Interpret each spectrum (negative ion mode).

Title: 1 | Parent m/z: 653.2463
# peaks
190.0274 = 9
199.0767 = 17 C13H11O2-
229.0506 = 5 C13H9O4-
243.0664 = 22 C14H11O4-
244.0740 = 7
313.1448 = 21 C19H21O4-
491.1928 = 100 C25H31O10-
492.1964 = 6
653.2457 = 45 C31H41O15- (precursor)
END
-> Likely formula C31H42O15 ([M-H]-, ion C31H41O15-). Energy setting: 27.5.
Structure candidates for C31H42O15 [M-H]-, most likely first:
  Plantagineoside a, O=C(CCCCc1ccc(OC2OC(CO)C(O)C(O)C2O)c(O)c1)CCc1ccc(OC2OC(CO)C(O)C(O)C2O)c(O)c1: 0.13
  not listed: 0.87

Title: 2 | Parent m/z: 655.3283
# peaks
69.0683 = 8
189.0195 = 5
190.0270 = 6
199.0764 = 14 C13H11O2-
229.0496 = 3
243.0662 = 63 C14H11O4-
244.0729 = 8
312.1374 = 22 C19H20O4-•
313.1445 = 41 C19H21O4-
327.1602 = 16 C20H23O4-
655.3281 = 100 C40H47O8- (precursor)
END
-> Tentative composition C40H47O8-. Energy setting: 27.5.

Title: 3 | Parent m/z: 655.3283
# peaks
189.0195 = 4
190.0275 = 5
199.0766 = 16 C13H11O2-
227.0706 = 3 C14H11O3-
229.0506 = 5 C13H9O4-
243.0663 = 57 C14H11O4-
244.0734 = 10 C14H12O4-•
312.1368 = 19 C19H20O4-•
313.1447 = 61 C19H21O4-
327.1603 = 14 C20H23O4-
655.3278 = 100 C40H47O8- (precursor)
END
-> Tentative composition C40H47O8-. Energy setting: 27.5.

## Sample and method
Study organism: Clematis chinensis
MS platform: Q Exactive
Study: Reference metabolome of Clematis chinensis, several tissues, redundant spectra removed
